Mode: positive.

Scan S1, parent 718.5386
85.102 = 2 | 93.069 = 2 | 95.087 = 2
97.104 = 4 | 123.115 = 3 | 135.114 = 2
140.122 = 2 | 149.133 = 4 C11H17+ | 151.147 = 2
184.072 = 24 | 260.165 = 3 | 265.254 = 7
282.284 = 2 | 289.141 = 2 | 308.296 = 4 C20H38NO+
309.296 = 2 | 334.165 = 6 C18H24NO5+ | 575.507 = 7
576.511 = 5 C33H71NO4P+ | 577.519 = 100 C37H69O4+ | 578.522 = 27
579.524 = 7 | 580.536 = 3 | 658.430 = 7
716.436 = 5
What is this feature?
Composition C39H77NO8P+; not identified further. A better scan would help confirm this. It comes off at 567 s.

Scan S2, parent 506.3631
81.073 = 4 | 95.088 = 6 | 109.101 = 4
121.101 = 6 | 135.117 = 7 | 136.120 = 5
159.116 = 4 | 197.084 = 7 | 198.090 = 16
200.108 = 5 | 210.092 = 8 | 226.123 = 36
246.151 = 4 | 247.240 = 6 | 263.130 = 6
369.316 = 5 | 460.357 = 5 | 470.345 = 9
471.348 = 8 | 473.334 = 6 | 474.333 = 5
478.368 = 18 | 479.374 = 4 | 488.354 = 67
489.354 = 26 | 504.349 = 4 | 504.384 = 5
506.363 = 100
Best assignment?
Precursor loses H2O to 488.354, CO to 478.368. By mass alone: 159.116 C12H15+, 135.117 C10H15+, 121.101 C9H13+, 109.101 C8H13+. It comes off at 602 s.

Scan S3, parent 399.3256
81.072 = 27 | 95.087 = 17 | 97.102 = 14 C7H13+
105.069 = 9 C8H9+ | 109.104 = 10 | 121.101 = 19 C9H13+
133.103 = 12 | 135.117 = 28 C10H15+ | 137.060 = 61 C8H9O2+
145.101 = 9 C11H13+ | 149.096 = 12 C10H13O+ | 149.132 = 19 C11H17+
151.151 = 11 | 161.098 = 26 | 163.148 = 19 C12H19+
173.096 = 33 C12H13O+ | 177.091 = 14 C11H13O2+ | 191.107 = 17 C12H15O2+
205.123 = 9 C13H17O2+ | 241.160 = 11 | 245.153 = 11 C16H21O2+
247.243 = 17 | 248.241 = 9 | 260.165 = 10
275.237 = 13 C19H31O+ | 381.319 = 15 | 397.373 = 10
399.327 = 100 C27H43O2+ (precursor)
What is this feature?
Best ion formula, uncertain: C27H43O2+. A better scan would help confirm this. It comes off at 583 s.
Candidates for C27H42O2 [M+H]+, with the chance of each: CC(C)CCCC(C)C1CCC2C3CCC45OC4C(=O)C=CC5(C)C3CCC12C, p=0.16; CC(C)CCCC(C)C1CCC2C3CC=C4CC(=O)C(=O)CC4(C)C3CCC12C, p=0.07; CC(C)CCCC(C)C1CCC2C3CCC4=CC(=O)C(O)=CC4(C)C3CCC12C, p=0.07; other, p=0.70

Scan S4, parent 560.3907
124.113 = 1 | 163.114 = 2 | 190.123 = 4 C12H16NO+
197.081 = 7 C10H13O4+ | 208.133 = 4 C12H18NO2+ | 218.119 = 4
234.112 = 3 C13H16NO3+ | 236.127 = 16 C13H18NO3+ | 237.131 = 2
254.139 = 6 C13H20NO4+ | 276.120 = 3 C13H19NNaO4+ | 303.155 = 3
305.170 = 3 | 334.125 = 3 C15H21NNaO6+ | 386.233 = 2
388.246 = 14 C21H35NNaO4+ | 389.250 = 3 | 446.253 = 4 C23H37NNaO6+
447.255 = 1 | 448.269 = 9 C23H39NNaO6+ | 449.269 = 4
498.356 = 3 | 499.361 = 2 | 500.371 = 20 C29H51NNaO4+ (loss of C2H4O2)
501.372 = 7 | 519.261 = 3 | 558.377 = 12
560.391 = 100 C31H55NNaO6+ (precursor)
Which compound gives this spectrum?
Ion C31H55NNaO6+, likely [M+Na]+ of C31H55NO6; structure open. It comes off at 584 s.

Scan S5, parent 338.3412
69.072 = 49 | 71.087 = 18 | 81.072 = 17
83.086 = 57 C6H11+ | 93.070 = 34 C7H9+ | 95.086 = 57 C7H11+
97.065 = 25 C6H9O+ | 97.102 = 100 C7H13+ | 100.076 = 42 C5H10NO+
107.086 = 38 C8H11+ | 109.101 = 35 C8H13+ | 111.082 = 36
111.118 = 30 C8H15+ | 114.092 = 62 C6H12NO+ | 121.101 = 58 C9H13+
123.117 = 16 C9H15+ | 125.096 = 43 C8H13O+ | 128.106 = 22 C7H14NO+
135.117 = 70 C10H15+ | 139.113 = 30 C9H15O+ | 142.122 = 31 C8H16NO+
149.132 = 60 C11H17+ | 163.149 = 27 | 177.164 = 25 C13H21+
198.186 = 16 | 303.305 = 43 C22H39+ (loss of H2O + NH3) | 321.314 = 24 C22H41O+ (loss of NH3)
338.341 = 97 C22H44NO+ (precursor)
Which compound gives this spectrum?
A weak lead: FA 22:1 amide, C22H43NO, [M+H]+. It comes off at 597 s.

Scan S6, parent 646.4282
188.142 = 2 C13H18N+ | 189.124 = 1 C11H18NaO+ | 207.138 = 3 C13H19O2+
216.138 = 7 C14H18NO+ | 218.153 = 3 C14H20NO+ | 234.147 = 4 C12H21NNaO2+
235.131 = 2 C12H20NaO3+ | 235.154 = 1 | 244.132 = 3 C15H18NO2+
260.164 = 2 C16H22NO2+ | 262.143 = 11 C15H20NO3+ | 280.154 = 7 C15H22NO4+
281.152 = 1 C17H22NaO2+ | 299.168 = 2 | 302.140 = 2
414.262 = 3 C23H37NNaO4+ | 472.267 = 2 C25H39NNaO6+ | 474.283 = 13 C25H41NNaO6+
475.289 = 5 | 507.365 = 2 C28H52NaO6+ | 526.388 = 5
534.305 = 5 C27H45NNaO8+ | 535.311 = 2 | 584.396 = 1
586.410 = 19 C35H56NO6+ (loss of H5NaO2) | 587.413 = 6 | 644.414 = 7
646.429 = 100 C35H61NNaO8+ (precursor)
What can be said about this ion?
Best ion formula, uncertain: C35H61NNaO8+. It comes off at 585 s.

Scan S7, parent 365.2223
235.086 = 6 C15H11N2O+ | 238.074 = 7 | 251.081 = 100 C15H11N2O2+
252.088 = 41 | 253.096 = 33 | 254.099 = 4
265.097 = 10 C16H13N2O2+ | 266.102 = 3 | 350.199 = 13 C22H26N2O2+•
351.202 = 3 | 365.223 = 23 C23H29N2O2+ (precursor)
Which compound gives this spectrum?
[M+H]+ of C23H28N2O2; a weak lead is 1-(methylamino)-4-(octylamino)anthracene-9,10-dione, CCCCCCCCNc1ccc(NC)c2c1C(=O)c1ccccc1C2=O or something close to it. Likely class: Anthracenes. It comes off at 548 s.
Candidates for C23H28N2O2 [M+H]+, with the chance of each: 1-(methylamino)-4-(octylamino)anthracene-9,10-dione, CCCCCCCCNc1ccc(NC)c2c1C(=O)c1ccccc1C2=O, p=0.35; 1-(2-ethylhexylamino)-4-(methylamino)anthracene-9,10-dione, CCCCC(CC)CNc1ccc(NC)c2c1C(=O)c1ccccc1C2=O, p=0.20; other, p=0.45

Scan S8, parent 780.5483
86.097 = 3 | 124.999 = 2 | 146.982 = 39 C2H5NaO4P+
184.072 = 100 | 185.076 = 3 | 575.502 = 7
576.503 = 3 | 577.516 = 2 | 597.483 = 19
598.489 = 6 | 599.492 = 3 | 721.478 = 20 C39H71NaO8P+ (loss of C3H9N)
722.480 = 8 | 723.491 = 5 C39H73NaO8P+ (loss of C3H7N) | 780.549 = 32 C42H80NNaO8P+ (precursor)
What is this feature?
Best ion formula, uncertain: C42H80NNaO8P+. It comes off at 555 s.

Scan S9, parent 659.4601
223.146 = 8 | 223.183 = 2 | 251.137 = 3 C11H20N2NaO3+
259.151 = 3 C11H24NaO5+ | 260.166 = 12 | 261.172 = 3
269.152 = 7 C16H22NaO2+ | 282.197 = 2 | 307.204 = 3 C20H28NaO+
335.202 = 2 C23H27O2+ | 335.271 = 4 | 353.208 = 12
381.272 = 7 C19H38N2NaO4+ | 405.239 = 3 C22H33N2O5+ | 443.327 = 4 C27H43N2O3+
465.334 = 9 | 466.338 = 3 | 487.318 = 6
548.341 = 2 | 577.459 = 14 C34H61N2O5+ (loss of C2H3NaO2) | 578.465 = 3
599.440 = 38 C34H60N2NaO5+ (loss of C2H4O2) | 600.451 = 19 C36H60N2O5+• | 601.446 = 3
657.353 = 4 | 657.453 = 3 | 657.499 = 3
659.461 = 100 C36H64N2NaO7+ (precursor)
What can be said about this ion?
Ion C36H64N2NaO7+, likely [M+Na]+ of C36H64N2O7; structure open. A better scan would help confirm this. It comes off at 604 s.

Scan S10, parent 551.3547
95.089 = 4 | 98.059 = 3 | 139.076 = 14 C8H11O2+
155.070 = 3 C8H11O3+ | 167.070 = 14 C9H11O3+ | 183.065 = 10 C9H11O4+
184.065 = 3 | 185.081 = 23 C9H13O4+ | 186.085 = 4
187.088 = 3 | 210.083 = 4 | 298.349 = 3
305.165 = 3 | 363.176 = 4 | 379.209 = 10 C19H32NaO6+
379.248 = 5 C22H35O5+ | 407.276 = 6 C22H40NaO5+ | 419.229 = 3
437.218 = 9 | 439.231 = 13 C21H36NaO8+ | 489.318 = 4 C27H46NaO6+ (loss of C2H6O2)
490.324 = 4 | 491.338 = 11 C29H47O6+ (loss of H5NaO2) | 492.334 = 7
511.307 = 3 | 549.340 = 27 | 549.375 = 20
551.355 = 100 C29H52NaO8+ (precursor)
What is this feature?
Ion C29H52NaO8+, likely [M+Na]+ of C29H52O8; structure open. A better scan would help confirm this. It comes off at 568 s.

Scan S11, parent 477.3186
91.054 = 3 | 125.061 = 11 | 126.064 = 3
135.044 = 8 C8H7O2+ | 137.061 = 3 | 153.054 = 72 C8H9O3+
155.070 = 11 C8H11O3+ | 163.115 = 3 | 171.065 = 17 C8H11O4+
193.044 = 3 | 210.077 = 7 | 211.087 = 4
251.047 = 10 | 251.085 = 4 | 265.256 = 3
305.173 = 8 C16H26NaO4+ | 307.110 = 12 | 308.113 = 3
363.174 = 9 | 364.179 = 8 | 365.196 = 25
366.200 = 7 | 417.294 = 11 | 418.294 = 3
419.313 = 5 C24H44NaO4+ (loss of C2H2O2) | 475.359 = 5 | 475.402 = 3
477.318 = 100 C26H46NaO6+ (precursor)
Identity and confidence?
Ion C26H46NaO6+, likely [M+Na]+ of C26H46O6; structure open. A better scan would help confirm this. It comes off at 586 s.

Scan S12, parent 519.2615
153.052 = 2 | 175.063 = 3 | 184.076 = 8
185.083 = 2 | 196.075 = 4 | 197.079 = 2
232.135 = 2 | 240.139 = 26 | 241.143 = 4
258.150 = 8 | 260.164 = 93 C16H22NO2+ | 261.166 = 6
266.155 = 4 | 267.159 = 2 | 293.132 = 2
307.109 = 2 | 469.291 = 3 | 487.300 = 4
502.729 = 2 | 503.399 = 2 | 517.255 = 2
517.365 = 10 | 517.405 = 3 | 519.261 = 100 C24H40N4NaO5S+ (precursor)
Best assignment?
Best ion formula, uncertain: C24H40N4NaO5S+. This ion alone may not settle the call. It comes off at 598 s.

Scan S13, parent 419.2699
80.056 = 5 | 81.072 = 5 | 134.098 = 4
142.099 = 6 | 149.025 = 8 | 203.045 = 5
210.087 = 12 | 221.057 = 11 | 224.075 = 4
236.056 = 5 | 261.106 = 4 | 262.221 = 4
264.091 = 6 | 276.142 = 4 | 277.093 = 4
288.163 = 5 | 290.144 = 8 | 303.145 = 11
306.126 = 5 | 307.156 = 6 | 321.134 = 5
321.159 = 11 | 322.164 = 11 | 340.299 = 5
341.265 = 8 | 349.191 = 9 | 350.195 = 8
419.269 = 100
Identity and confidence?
Best ion formula, uncertain: C27H35N2O2+. A better scan would help confirm this. It comes off at 606 s.

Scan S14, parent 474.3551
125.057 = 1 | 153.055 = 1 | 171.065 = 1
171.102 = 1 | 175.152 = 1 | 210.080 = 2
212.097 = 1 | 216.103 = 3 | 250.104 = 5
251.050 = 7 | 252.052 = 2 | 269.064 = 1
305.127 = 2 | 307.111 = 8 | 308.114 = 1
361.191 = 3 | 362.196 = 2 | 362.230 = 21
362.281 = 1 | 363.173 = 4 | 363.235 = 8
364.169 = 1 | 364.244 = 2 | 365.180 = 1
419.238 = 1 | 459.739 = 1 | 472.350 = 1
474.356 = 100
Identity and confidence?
Best ion formula, uncertain: C29H48NO4+. A better scan would help confirm this. It comes off at 589 s.

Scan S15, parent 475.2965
121.101 = 3 | 147.117 = 6 C11H15+ | 157.007 = 3
191.178 = 5 | 198.088 = 4 | 210.079 = 9
211.084 = 3 | 214.176 = 2 | 223.099 = 2
231.079 = 3 | 237.095 = 3 | 251.046 = 89 C12H12O4P+
252.050 = 9 | 252.079 = 2 | 253.053 = 3
307.109 = 95 C16H20O4P+ | 308.113 = 24 | 333.933 = 3
356.936 = 3 | 362.132 = 2 | 363.172 = 100 C20H28O4P+
364.176 = 30 | 365.178 = 6 | 419.231 = 16
420.237 = 3 | 461.326 = 3 | 473.352 = 4
473.390 = 3
Annotation?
Ion C28H44O4P+, likely [M+H]+ of C28H43O4P; structure open. It comes off at 613 s.
Candidates for C28H43O4P [M+H]+, with the chance of each: bis(2,4-ditert-butylphenyl) hydrogen phosphate, CC(C)(C)c1ccc(OP(=O)(O)Oc2ccc(C(C)(C)C)cc2C(C)(C)C)c(C(C)(C)C)c1, p=0.30; bis(2,6-ditert-butylphenyl) hydrogen phosphate, CC(C)(C)c1cccc(C(C)(C)C)c1OP(=O)(O)Oc1c(C(C)(C)C)cccc1C(C)(C)C, p=0.07; CC(C)(C)CC(C)(C)c1ccc(OP(=O)(O)Oc2ccc(C(C)(C)CC(C)(C)C)cc2)cc1, p=0.04; bis(3,5-ditert-butylphenyl) hydrogen phosphate, CC(C)(C)c1cc(OP(=O)(O)Oc2cc(C(C)(C)C)cc(C(C)(C)C)c2)cc(C(C)(C)C)c1, p=0.03; other, p=0.56

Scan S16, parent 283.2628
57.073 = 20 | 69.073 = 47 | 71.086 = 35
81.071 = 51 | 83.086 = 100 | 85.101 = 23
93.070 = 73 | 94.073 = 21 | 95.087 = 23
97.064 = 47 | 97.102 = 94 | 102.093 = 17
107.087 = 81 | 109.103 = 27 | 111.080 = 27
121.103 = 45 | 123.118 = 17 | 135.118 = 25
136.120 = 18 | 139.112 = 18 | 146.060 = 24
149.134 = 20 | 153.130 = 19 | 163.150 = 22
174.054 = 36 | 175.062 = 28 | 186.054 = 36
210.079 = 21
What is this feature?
Composition C18H35O2+; not identified further. A better scan would help confirm this. It comes off at 546 s.

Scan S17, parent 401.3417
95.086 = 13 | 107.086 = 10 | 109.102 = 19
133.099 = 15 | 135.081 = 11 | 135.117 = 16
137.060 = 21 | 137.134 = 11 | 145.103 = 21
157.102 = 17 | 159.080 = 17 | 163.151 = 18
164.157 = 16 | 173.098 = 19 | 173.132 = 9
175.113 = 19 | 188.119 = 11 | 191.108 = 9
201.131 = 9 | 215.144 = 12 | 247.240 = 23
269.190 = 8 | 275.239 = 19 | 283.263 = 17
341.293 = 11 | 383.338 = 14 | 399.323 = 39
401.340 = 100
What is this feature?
Composition C27H45O2+; not identified further. A better scan would help confirm this. It comes off at 578 s.

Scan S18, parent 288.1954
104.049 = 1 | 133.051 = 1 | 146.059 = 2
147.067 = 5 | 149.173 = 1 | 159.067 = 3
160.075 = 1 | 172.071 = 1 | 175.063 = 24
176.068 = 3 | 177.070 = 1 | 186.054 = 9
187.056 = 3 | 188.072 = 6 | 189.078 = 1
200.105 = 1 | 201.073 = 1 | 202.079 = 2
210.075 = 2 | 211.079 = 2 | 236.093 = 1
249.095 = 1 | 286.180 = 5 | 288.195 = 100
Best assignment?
Composition C18H26NO2+; not identified further. A better scan would help confirm this. It comes off at 565 s.

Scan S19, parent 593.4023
149.059 = 3 C9H9O2+ | 167.073 = 3 | 169.085 = 2 C9H13O3+
177.055 = 2 C10H9O3+ | 185.084 = 3 | 193.050 = 1 C10H9O4+
195.066 = 4 C10H11O4+ | 211.060 = 5 C10H11O5+ | 213.076 = 24 C10H13O5+
214.081 = 3 | 269.140 = 2 | 287.150 = 1
287.182 = 2 C13H28NaO5+ | 288.195 = 3 | 309.330 = 2
310.309 = 6 | 327.335 = 2 | 421.256 = 6 C22H38NaO6+
422.259 = 2 | 479.261 = 6 C24H40NaO8+ | 480.263 = 2
481.280 = 6 | 482.281 = 3 | 533.382 = 9 C30H54NaO6+ (loss of C2H4O2)
534.387 = 4 | 535.389 = 1 | 591.387 = 18
593.402 = 100 C32H58NaO8+ (precursor)
Annotation?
[M+Na]+ of C32H58O8; best candidate, uncertain: tris(2-ethylhexyl) 2-acetyloxypropane-1,2,3-tricarboxylate, CCCCC(CC)COC(=O)CC(CC(=O)OCC(CC)CCCC)(OC(C)=O)C(=O)OCC(CC)CCCC. It comes off at 609 s.
Candidates for C32H58O8 [M+Na]+, with the chance of each: tris(2-ethylhexyl) 2-acetyloxypropane-1,2,3-tricarboxylate, CCCCC(CC)COC(=O)CC(CC(=O)OCC(CC)CCCC)(OC(C)=O)C(=O)OCC(CC)CCCC, p=0.55; CC(=O)OC(CC(=O)OCCCCCC(C)C)(CC(=O)OCCCCCC(C)C)C(=O)OCCCCCC(C)C, p=0.06; other, p=0.39

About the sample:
Organism or sample type: Pseudomonas aeruginosa
Acquired on: impact
Preparation in this study: Cultures disrupted, extracted with 1:1 ethyl acetate/methanol, dried, resuspended in methanol with glycocholic acid; Bruker Maxis II qTOF, C18 column, 9 min water-acetonitrile gradient, positive ESI data-dependent MS/MS.
Study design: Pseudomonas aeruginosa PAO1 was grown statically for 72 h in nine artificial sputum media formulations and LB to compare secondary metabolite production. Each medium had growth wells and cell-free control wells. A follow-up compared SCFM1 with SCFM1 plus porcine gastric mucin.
Setting: static 24-well plate, 37 C
Time: 72 h
Porcine gastric mucin % w/v: 0.5
Strain: PAO1
Medium: Romling artificial sputum medium
Study: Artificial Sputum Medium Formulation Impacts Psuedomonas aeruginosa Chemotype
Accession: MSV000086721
